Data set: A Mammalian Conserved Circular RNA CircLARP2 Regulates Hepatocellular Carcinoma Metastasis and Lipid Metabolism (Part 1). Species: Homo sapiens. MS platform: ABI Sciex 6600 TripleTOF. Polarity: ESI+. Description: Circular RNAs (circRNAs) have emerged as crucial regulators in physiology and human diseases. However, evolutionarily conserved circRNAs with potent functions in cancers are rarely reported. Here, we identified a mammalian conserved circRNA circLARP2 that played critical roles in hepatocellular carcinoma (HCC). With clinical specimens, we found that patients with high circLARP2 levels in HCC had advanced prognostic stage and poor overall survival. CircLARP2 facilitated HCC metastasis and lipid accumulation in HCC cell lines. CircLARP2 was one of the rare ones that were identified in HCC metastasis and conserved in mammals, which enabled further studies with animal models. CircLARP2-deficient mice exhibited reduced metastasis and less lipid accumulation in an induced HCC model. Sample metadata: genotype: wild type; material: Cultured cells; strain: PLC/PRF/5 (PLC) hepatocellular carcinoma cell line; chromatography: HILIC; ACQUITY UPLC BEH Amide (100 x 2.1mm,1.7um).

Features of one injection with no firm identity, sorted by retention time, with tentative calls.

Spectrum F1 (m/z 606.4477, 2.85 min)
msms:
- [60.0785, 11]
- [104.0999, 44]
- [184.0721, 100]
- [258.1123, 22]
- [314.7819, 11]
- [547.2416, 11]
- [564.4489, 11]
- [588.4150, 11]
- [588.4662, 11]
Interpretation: Likely formula C32H64NO7P ([M+H]+, ion C32H65NO7P+). Class: Glycerophospholipids. (p = 0.80) The spectrum may be mixed.
Peak assignments: 184.0721 C5H15NO4P+

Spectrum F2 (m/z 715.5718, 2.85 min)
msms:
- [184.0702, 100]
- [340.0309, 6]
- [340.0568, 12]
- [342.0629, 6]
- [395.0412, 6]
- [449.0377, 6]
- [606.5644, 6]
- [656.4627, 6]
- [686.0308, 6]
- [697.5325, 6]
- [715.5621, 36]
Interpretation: Ion formula probably C40H80N2O6P+.

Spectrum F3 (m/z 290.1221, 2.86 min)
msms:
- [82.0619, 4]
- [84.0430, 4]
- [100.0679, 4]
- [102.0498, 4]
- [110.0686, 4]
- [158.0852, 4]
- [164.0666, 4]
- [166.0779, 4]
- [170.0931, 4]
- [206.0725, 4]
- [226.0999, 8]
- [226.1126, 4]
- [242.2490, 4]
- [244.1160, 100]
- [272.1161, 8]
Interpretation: Ion formula probably C12H20NO7+. A better scan would help confirm this. (p = 0.69).
Peak assignments: 244.1160 C11H18NO5+ (CH2O2 lost); 84.0430 C4H6NO+

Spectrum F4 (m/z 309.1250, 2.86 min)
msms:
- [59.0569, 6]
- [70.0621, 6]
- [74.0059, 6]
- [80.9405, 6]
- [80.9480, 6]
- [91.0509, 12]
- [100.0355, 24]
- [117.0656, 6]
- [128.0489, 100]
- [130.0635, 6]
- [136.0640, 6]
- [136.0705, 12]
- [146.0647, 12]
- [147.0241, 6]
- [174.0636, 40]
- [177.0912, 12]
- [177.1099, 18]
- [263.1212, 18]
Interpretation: [M+H]+ of C15H20N2O3S, probably benzylpenilloic acid, CC1(C)SC(CNC(=O)Cc2ccccc2)NC1C(=O)O. Class: Carboxylic acids and derivatives. A better scan would help confirm this. (p = 0.74).
Peak assignments: 263.1212 C14H19N2OS+ (CH2O2 lost); 177.0912 C11H13O2+ (C4H8N2OS lost); 146.0647 C6H12NOS+ (C9H9NO2 lost); 128.0489 C9H6N+ (C6H15NO3S lost); 117.0656 C4H9N2O2+ (C11H12OS lost); 91.0509 C2H7N2O2+; 74.0059 C2H4NS+
Chance of each structure for C15H20N2O3S [M+H]+: benzylpenilloic acid, CC1(C)SC(CNC(=O)Cc2ccccc2)NC1C(=O)O, p=0.74; other, p=0.26

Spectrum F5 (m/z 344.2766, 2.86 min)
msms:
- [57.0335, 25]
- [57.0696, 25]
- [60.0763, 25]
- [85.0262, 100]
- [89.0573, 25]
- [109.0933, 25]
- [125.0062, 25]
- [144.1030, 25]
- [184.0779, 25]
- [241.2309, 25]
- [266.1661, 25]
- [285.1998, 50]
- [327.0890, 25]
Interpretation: Ion formula probably C19H38NO4+. Some main peaks are unassigned, so the spectrum may be mixed.

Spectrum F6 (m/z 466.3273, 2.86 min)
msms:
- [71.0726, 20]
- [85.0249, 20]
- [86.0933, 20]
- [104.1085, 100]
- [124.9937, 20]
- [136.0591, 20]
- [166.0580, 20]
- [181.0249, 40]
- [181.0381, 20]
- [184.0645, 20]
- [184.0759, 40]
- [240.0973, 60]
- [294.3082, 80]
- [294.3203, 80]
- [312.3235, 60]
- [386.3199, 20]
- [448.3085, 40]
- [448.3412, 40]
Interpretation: Ion formula probably C23H49NO6P+.

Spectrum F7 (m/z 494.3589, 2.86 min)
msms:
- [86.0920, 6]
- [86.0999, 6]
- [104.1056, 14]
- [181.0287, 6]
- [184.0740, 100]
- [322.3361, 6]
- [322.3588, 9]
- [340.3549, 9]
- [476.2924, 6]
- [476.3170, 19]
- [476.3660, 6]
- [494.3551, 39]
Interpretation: Ion formula probably C25H53NO6P+. (p = 0.64) The spectrum may be mixed.
Peak assignments: 494.3551 C25H53NO6P+ precursor; 340.3549 C22H46NO+ (C3H7O5P lost); 104.1056 C5H14NO+

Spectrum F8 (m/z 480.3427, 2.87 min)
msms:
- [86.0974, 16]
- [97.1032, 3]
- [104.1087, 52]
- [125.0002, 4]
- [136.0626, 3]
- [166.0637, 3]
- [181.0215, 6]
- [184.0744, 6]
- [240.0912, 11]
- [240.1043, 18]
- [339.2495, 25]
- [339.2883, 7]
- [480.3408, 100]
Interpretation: The ion is C24H51NO6P+. A better scan would help confirm this.

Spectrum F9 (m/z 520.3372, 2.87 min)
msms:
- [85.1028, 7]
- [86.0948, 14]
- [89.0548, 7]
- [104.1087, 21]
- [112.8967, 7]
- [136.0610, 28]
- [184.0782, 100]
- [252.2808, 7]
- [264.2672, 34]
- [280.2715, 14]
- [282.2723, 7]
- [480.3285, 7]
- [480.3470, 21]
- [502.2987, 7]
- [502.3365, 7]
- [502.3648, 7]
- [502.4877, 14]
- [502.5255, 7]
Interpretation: Likely formula C26H50NO7P ([M+H]+, ion C26H51NO7P+). The spectrum may be mixed.

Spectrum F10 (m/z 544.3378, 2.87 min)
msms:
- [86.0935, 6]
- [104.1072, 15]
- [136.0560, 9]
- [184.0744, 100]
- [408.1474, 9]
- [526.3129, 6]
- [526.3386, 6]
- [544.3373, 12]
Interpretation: Tentatively the lipid LPC 20:4 (C28H50NO7P, [M+H]+). A better scan would help confirm this. (p = 0.70).
Peak assignments: 544.3373 C28H51NO7P+ precursor; 104.1072 C5H14NO+

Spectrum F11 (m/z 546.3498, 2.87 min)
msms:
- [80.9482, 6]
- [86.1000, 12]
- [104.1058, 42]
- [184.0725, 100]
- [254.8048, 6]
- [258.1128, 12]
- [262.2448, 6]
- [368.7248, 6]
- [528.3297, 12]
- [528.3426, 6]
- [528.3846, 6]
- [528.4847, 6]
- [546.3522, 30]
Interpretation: Tentatively the lipid LPC 20:3 (C28H52NO7P, [M+H]+). (p = 0.69).
Peak assignments: 546.3522 C28H53NO7P+ precursor; 528.3426 C28H51NO6P+ (H2O lost); 258.1128 C15H16NO3+; 184.0725 C5H15NO4P+; 104.1058 C5H14NO+

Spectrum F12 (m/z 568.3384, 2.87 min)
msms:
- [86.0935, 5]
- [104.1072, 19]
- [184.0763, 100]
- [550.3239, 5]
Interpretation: Probably LPC 22:6, C30H50NO7P, as [M+H]+. (p = 0.75).
Peak assignments: 550.3239 C30H49NO6P+ (H2O lost); 184.0763 C12H10NO+; 104.1072 C5H14NO+

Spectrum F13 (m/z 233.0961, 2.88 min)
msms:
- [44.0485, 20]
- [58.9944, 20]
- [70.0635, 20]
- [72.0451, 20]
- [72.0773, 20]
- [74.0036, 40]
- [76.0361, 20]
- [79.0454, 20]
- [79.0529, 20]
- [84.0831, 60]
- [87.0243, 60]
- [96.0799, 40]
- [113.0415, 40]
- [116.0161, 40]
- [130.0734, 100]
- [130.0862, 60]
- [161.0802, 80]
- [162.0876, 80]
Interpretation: Likely formula C9H16N2O3S ([M+H]+, ion C9H17N2O3S+). Class: Carboxylic acids and derivatives. A better scan would help confirm this. (p = 0.86).
Peak assignments: 130.0862 C6H12NO2+ (C3H5NOS lost); 116.0161 C4H6NOS+ (C5H11NO2 lost); 113.0415 C6H9S+ (C3H8N2O3 lost); 96.0799 C6H10N+ (C3H7NO3S lost); 79.0529 C6H7+ (C3H10N2O3S lost); 72.0451 C3H6NO+ (C6H11NO2S lost); 58.9944 C2H3S+ (C7H14N2O3 lost); 44.0485 C2H6N+ (C7H11NO3S lost)
Chance of each structure for C9H16N2O3S [M+H]+: CCCC1NC(C(=O)NCC(=O)O)CS1 (in silico), p=0.09; CC(C)C1NC(C(=O)NCC(=O)O)CS1 (in silico), p=0.03; other, p=0.88

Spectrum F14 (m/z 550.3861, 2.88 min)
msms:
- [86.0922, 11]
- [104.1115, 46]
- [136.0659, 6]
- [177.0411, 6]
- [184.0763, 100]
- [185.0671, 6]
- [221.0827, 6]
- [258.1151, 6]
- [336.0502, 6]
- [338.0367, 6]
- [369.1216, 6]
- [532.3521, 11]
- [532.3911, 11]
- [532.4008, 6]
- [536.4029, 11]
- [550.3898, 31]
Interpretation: The ion is C28H57NO7P+. Class: Glycerophospholipids. A better scan would help confirm this. (p = 0.98).
Peak assignments: 550.3898 C28H57NO7P+ precursor; 184.0763 C12H10NO+

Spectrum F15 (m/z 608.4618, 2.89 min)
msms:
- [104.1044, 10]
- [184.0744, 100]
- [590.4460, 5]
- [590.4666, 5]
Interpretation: Likely formula C32H66NO7P ([M+H]+, ion C32H67NO7P+). Class: Glycerophospholipids. (p = 0.99)

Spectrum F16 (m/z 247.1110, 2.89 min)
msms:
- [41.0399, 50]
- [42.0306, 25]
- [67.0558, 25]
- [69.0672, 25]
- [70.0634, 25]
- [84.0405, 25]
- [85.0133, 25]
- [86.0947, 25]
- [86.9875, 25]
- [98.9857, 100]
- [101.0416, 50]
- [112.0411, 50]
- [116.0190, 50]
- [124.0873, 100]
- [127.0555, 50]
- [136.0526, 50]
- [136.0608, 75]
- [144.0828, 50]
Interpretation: Ion formula probably C10H19N2O3S+. This spectrum alone may not be enough to confirm it.

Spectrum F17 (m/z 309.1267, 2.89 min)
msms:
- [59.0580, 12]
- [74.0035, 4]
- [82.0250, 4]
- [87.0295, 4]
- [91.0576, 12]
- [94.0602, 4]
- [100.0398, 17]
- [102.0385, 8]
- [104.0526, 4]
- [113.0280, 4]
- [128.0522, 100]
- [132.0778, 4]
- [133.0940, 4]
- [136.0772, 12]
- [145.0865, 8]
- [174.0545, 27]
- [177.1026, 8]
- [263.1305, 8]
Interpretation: [M+H]+ of C15H20N2O3S, probably benzylpenilloic acid, CC1(C)SC(CNC(=O)Cc2ccccc2)NC1C(=O)O. Class: Carboxylic acids and derivatives. (p = 0.76).
Peak assignments: 177.1026 C10H13N2O+ (C5H8O2S lost); 174.0545 C10H8NO2+ (C5H13NOS lost); 145.0865 C7H13O3+ (C8H8N2S lost); 128.0522 C6H10NS+ (C9H11NO3 lost); 104.0526 C4H10NS+; 102.0385 C4H8NS+; 100.0398 C4H6NO2+; 91.0576 C4H11S+
Chance of each structure for C15H20N2O3S [M+H]+: benzylpenilloic acid, CC1(C)SC(CNC(=O)Cc2ccccc2)NC1C(=O)O, p=0.76; other, p=0.24

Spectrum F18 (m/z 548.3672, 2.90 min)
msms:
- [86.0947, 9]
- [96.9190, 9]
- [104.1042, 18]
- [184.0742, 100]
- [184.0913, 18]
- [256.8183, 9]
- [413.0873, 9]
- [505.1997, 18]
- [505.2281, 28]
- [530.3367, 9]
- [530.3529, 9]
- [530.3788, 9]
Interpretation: Likely formula C28H54NO7P ([M+H]+, ion C28H55NO7P+). Class: Glycerophospholipids. (p = 0.75)

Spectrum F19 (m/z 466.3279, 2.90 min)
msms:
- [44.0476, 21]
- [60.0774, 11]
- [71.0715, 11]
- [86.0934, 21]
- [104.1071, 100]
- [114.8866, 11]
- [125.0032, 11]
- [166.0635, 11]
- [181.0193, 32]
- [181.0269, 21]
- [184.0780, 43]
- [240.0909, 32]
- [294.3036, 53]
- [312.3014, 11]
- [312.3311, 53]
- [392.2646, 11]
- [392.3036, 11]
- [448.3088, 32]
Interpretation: Tentatively the lipid LPC O-15:1 (C23H48NO6P, [M+H]+).

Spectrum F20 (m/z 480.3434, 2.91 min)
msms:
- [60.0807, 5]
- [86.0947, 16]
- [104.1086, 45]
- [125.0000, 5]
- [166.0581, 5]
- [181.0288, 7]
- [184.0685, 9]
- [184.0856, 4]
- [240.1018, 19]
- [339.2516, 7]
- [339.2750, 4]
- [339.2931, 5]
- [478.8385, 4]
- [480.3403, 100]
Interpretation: The ion is C24H51NO6P+. A better scan would help confirm this.

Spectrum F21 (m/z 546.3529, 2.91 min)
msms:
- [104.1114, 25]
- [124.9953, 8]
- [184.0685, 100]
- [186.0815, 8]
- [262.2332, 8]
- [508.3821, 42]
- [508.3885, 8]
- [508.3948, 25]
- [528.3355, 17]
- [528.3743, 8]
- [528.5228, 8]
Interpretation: The ion is C28H53NO7P+. Some main peaks are unassigned, so the spectrum may be mixed.

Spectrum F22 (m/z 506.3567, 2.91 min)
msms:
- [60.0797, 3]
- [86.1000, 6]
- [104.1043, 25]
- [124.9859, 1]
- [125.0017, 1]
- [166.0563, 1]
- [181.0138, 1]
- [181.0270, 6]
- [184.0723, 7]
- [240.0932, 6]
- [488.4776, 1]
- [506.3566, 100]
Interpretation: Ion formula probably C26H53NO6P+. A better scan would help confirm this.

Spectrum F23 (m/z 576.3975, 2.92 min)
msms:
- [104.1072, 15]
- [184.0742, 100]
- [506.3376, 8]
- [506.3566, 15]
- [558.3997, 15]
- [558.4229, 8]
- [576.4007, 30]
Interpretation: Probably LPC 22:2 or its isomer PC O-22:2, C30H58NO7P, as [M+H]+. (p = 0.79).
Peak assignments: 576.4007 C30H59NO7P+ precursor; 506.3566 C26H53NO6P+ (C4H6O lost); 506.3376 C29H49NO4P+ (CH10O3 lost); 104.1072 C5H14NO+

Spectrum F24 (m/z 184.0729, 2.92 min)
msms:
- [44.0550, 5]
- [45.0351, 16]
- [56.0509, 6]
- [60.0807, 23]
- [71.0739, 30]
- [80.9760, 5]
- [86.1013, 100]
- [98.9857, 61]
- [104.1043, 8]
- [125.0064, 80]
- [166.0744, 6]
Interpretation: The ion is C5H15NO4P+. A better scan would help confirm this. Some main peaks are unassigned, so the spectrum may be mixed.

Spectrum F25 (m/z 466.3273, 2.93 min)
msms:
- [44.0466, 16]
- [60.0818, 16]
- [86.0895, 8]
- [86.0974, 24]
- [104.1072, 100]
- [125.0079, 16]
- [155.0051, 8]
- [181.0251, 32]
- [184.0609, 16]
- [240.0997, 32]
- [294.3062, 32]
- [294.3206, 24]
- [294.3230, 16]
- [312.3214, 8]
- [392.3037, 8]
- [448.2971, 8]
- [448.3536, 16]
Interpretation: Tentatively the lipid LPC O-15:1 (C23H48NO6P, [M+H]+). (p = 0.54).
Peak assignments: 181.0251 C5H10O5P+; 104.1072 C5H14NO+; 86.0974 C5H12N+; 60.0818 C3H10N+
